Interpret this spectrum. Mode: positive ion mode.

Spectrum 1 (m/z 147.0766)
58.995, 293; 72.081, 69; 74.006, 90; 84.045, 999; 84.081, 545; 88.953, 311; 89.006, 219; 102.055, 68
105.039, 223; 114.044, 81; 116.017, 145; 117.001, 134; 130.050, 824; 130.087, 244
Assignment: Likely formula C5H10N2O3 ([M+H]+, ion C5H11N2O3+). Retention 0.8 min.

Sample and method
Species: Mus musculus
Instrument: Q Exactive
Material: blood plasma
Time: 10 weeks
Data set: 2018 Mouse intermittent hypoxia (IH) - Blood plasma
Keywords: intermittent hypoxia, Blood plasma
